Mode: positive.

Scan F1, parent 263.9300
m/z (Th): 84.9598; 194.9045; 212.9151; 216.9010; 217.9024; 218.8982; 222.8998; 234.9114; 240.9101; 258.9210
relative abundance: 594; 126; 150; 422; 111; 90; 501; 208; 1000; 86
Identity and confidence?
Likely inorganic or metal-containing ion. Estimated probability 0.80. Elutes at 1.7 min.

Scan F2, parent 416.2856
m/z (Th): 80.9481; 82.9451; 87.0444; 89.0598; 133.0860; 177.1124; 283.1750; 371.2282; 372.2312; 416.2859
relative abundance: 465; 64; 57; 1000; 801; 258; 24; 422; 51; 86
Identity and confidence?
Likely formula C18H38O9 ([M+NH4]+, ion C18H42NO9+). Class: Organooxygen compounds. Estimated probability 0.82. Elutes at 1.8 min.
Structure candidates for C18H38O9 [M+NH4]+, most likely first: 0.41 3,6,9,12,15,18,21,24-octaoxahexacosan-1-ol, CCOCCOCCOCCOCCOCCOCCOCCOCCO | 0.59 not listed
Fragment ions: 87.0444: C4H7O2+ | 89.0598: C4H9O2+ | 133.0860: C6H13O3+ | 177.1124: C8H17O4+ | 371.2282: C16H35O9+ | 416.2859: C18H42NO9+ precursor

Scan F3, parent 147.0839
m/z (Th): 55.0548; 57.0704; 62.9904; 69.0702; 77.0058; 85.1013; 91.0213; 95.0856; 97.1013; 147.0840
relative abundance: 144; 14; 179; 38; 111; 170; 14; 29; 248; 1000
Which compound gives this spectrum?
Likely formula C7H14OS ([M+H]+, ion C7H15OS+). Estimated probability 0.84. Elutes at 1.7 min.
Fragment ions: 55.0548: C4H7+ | 57.0704: C4H9+ | 62.9904: CH3OS+ | 69.0702: C5H9+ | 77.0058: C2H5OS+ | 85.1013: C6H13+ | 91.0213: C3H7OS+ | 95.0856: C7H11+ | 97.1013: C7H13+ | 147.0840: C7H15OS+ precursor

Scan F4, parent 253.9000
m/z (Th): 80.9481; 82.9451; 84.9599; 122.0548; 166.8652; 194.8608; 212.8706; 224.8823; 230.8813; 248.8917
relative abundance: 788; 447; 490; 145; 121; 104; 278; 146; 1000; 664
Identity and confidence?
Likely inorganic or metal-containing ion. Estimated probability 0.80. Elutes at 1.9 min.

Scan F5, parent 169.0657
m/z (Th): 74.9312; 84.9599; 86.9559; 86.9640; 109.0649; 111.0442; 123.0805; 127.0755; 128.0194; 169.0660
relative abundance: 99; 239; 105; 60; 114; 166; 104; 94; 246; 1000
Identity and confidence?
Best ion formula, uncertain: C7H14NaOS+. This ion alone may not settle the call. Elutes at 1.7 min.

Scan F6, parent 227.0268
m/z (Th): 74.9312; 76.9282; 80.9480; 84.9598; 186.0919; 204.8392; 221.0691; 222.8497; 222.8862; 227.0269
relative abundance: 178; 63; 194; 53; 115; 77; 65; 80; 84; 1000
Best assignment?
Likely inorganic or metal-containing ion. Estimated probability 0.80. Elutes at 1.7 min.

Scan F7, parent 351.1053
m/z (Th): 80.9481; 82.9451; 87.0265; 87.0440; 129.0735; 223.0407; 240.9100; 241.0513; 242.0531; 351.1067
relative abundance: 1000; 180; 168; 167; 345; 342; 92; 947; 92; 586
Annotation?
Best ion formula, uncertain: C15H20NaO8+. This ion alone may not settle the call. Elutes at 1.9 min.

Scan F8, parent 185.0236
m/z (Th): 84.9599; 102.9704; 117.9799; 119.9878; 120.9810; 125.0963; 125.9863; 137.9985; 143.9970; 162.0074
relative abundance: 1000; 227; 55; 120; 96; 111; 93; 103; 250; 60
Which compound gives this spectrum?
Probably not a sample metabolite as such: calcium adduct ion, CaC5H9N2O3+. Estimated probability 0.93. Elutes at 1.8 min.

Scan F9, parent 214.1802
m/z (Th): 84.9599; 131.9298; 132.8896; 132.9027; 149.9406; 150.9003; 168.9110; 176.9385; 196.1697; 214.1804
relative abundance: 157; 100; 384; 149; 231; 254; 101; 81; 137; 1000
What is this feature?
Best ion formula, uncertain: C12H24NO2+. Much of the strong signal is not assigned to this ion. Elutes at 1.7 min.

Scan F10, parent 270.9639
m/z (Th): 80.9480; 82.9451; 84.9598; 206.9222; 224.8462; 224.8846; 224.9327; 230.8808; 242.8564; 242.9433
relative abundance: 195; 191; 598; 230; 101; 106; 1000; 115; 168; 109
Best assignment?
Likely inorganic or metal-containing ion. Estimated probability 0.80. Elutes at 1.7 min.

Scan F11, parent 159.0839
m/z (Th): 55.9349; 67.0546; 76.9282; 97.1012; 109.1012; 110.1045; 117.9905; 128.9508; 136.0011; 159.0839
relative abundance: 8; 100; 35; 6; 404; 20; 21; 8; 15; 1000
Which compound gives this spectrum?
Likely formula C8H14OS ([M+H]+, ion C8H15OS+). Estimated probability 0.73. Elutes at 1.8 min.
Fragment ions: 67.0546: C5H7+ | 109.1012: C8H13+ | 159.0839: C8H15OS+ precursor

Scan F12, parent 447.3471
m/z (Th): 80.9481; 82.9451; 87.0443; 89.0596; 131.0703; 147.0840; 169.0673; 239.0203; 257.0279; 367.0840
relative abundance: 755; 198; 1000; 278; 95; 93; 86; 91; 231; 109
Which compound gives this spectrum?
Composition C28H47O4+; not identified further. Much of the strong signal is not assigned to this ion. Elutes at 1.8 min.

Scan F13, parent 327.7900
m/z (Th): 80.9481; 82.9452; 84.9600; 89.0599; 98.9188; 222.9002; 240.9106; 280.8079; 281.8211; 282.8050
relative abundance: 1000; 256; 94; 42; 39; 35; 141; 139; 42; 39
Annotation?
Likely inorganic or metal-containing ion. Estimated probability 0.80. Elutes at 1.7 min.

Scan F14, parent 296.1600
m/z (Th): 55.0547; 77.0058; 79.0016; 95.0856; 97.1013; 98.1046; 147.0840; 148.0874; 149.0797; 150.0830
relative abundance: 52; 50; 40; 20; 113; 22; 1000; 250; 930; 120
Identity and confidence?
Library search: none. No formula scored well. Elutes at 1.8 min.

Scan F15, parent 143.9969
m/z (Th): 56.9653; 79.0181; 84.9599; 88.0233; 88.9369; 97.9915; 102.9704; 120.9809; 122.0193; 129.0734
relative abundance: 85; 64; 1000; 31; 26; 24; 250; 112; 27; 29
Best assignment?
Likely inorganic or metal-containing ion. Estimated probability 0.80. Elutes at 1.8 min.

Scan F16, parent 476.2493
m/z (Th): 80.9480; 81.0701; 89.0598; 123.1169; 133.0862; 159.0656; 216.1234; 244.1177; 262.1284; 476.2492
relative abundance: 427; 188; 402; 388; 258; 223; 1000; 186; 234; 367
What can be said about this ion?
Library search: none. No formula scored well. Elutes at 1.9 min.

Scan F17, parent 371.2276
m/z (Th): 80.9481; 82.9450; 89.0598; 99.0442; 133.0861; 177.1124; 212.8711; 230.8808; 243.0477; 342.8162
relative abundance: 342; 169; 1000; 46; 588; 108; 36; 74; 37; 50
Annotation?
Likely Octaethylene glycol, OCCOCCOCCOCCOCCOCCOCCOCCO (C16H34O9, [M+H]+). Class: Organooxygen compounds. Estimated probability 0.70. Elutes at 1.8 min.
Structure candidates for C16H34O9 [M+H]+, most likely first: 0.70 Octaethylene glycol, OCCOCCOCCOCCOCCOCCOCCOCCO | 0.30 not listed
Fragment ions: 89.0598: C4H9O2+ from *CCOCCO | 99.0442: C5H7O2+ | 133.0861: C6H13O3+ from *CCOCCOCCO | 177.1124: C8H17O4+ from *CCOCCOCCOCCO

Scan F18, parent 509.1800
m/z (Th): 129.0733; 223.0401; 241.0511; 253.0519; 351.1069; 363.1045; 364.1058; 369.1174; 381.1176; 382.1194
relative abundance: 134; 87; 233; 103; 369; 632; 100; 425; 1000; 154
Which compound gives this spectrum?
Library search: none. Tentative formulas, best first: C20H33N2O11S+ (score 0.32, explains 96%). Elutes at 1.8 min.

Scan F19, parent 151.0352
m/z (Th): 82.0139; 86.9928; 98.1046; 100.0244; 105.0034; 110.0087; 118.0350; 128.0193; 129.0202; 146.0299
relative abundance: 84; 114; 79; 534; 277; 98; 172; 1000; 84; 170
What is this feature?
Probably not a sample metabolite as such: magnesium adduct ion, MgC5H7N2O2+. A better scan would help confirm this. Estimated probability 0.77. Elutes at 1.8 min.

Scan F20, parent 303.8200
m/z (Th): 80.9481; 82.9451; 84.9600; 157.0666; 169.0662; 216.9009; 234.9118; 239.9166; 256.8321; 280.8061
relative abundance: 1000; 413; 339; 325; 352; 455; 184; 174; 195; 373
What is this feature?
Likely inorganic or metal-containing ion. Estimated probability 0.80. Elutes at 1.8 min.

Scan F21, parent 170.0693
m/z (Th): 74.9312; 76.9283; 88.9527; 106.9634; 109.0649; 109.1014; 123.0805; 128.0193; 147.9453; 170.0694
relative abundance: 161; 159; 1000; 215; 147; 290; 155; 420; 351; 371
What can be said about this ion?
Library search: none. No formula scored well. Elutes at 1.8 min.

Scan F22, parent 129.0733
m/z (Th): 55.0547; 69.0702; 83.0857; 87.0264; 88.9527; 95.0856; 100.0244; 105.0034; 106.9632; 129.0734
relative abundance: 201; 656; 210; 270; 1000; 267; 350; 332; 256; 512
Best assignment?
Best ion formula, uncertain: C7H13S+. Elutes at 1.8 min.

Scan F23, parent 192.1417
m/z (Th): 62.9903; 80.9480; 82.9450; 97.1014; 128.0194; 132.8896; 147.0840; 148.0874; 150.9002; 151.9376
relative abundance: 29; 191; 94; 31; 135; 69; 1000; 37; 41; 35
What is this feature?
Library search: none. Tentative formulas, best first: C9H22NOS+ (score 0.17, explains 43%). Precursor loses C2H7N to 147.0840. Elutes at 1.9 min.

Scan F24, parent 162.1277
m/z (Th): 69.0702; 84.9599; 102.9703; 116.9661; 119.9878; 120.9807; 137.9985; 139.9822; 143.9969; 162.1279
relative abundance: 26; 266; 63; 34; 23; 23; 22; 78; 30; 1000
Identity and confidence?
Likely inorganic or metal-containing ion. Estimated probability 0.80. Elutes at 1.7 min.

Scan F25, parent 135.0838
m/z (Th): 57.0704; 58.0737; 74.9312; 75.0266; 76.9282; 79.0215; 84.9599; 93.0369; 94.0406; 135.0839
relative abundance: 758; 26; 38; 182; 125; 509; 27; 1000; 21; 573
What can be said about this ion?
Likely formula C6H14OS ([M+H]+, ion C6H15OS+). Estimated probability 0.87. Elutes at 1.7 min.
Fragment ions: 57.0704: C4H9+ | 75.0266: C3H7S+ | 79.0215: C2H7OS+ | 93.0369: C3H9OS+ | 135.0839: C6H15OS+ precursor

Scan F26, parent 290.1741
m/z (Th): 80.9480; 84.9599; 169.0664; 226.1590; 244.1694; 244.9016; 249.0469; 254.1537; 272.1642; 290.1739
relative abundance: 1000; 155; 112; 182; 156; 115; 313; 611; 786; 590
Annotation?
Composition C17H24NO3+; not identified further. A better scan would help confirm this. Elutes at 1.8 min.

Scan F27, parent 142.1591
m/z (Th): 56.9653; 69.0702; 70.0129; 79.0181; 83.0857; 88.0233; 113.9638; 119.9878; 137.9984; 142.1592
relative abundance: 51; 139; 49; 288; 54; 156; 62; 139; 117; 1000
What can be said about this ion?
Composition C9H20N+; not identified further. Elutes at 1.7 min.

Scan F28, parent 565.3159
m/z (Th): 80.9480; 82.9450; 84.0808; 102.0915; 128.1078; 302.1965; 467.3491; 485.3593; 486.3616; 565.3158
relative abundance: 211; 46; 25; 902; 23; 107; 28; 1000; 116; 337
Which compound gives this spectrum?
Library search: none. No formula scored well. Precursor loses SO3 to 485.3593. Elutes at 1.7 min.

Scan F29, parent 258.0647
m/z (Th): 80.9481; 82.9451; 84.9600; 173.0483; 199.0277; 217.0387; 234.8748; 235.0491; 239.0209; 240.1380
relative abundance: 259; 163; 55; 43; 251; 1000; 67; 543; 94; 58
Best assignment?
Probably not a sample metabolite as such: calcium adduct ion, CaC9H16NO5+. A better scan would help confirm this. Estimated probability 0.73. Elutes at 1.7 min.

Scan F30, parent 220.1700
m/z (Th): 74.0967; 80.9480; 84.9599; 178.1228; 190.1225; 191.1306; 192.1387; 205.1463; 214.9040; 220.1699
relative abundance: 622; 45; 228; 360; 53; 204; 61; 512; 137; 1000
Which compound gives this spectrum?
Likely formula C14H21NO ([M+H]+, ion C14H22NO+). Estimated probability 0.83. Elutes at 1.8 min.
Fragment ions: 74.0967: C4H12N+ | 178.1228: C11H16NO+ | 190.1225: C12H16NO+ | 191.1306: C12H17NO+• | 192.1387: C12H18NO+ | 205.1463: C13H19NO+• | 220.1699: C14H22NO+ precursor

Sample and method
Source given for the study: environmental samples
MS platform: Q Exactive
Preparation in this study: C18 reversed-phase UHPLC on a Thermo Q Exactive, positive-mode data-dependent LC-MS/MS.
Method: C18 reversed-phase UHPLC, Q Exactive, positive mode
Title: EMP 500 Metabolomics
Repository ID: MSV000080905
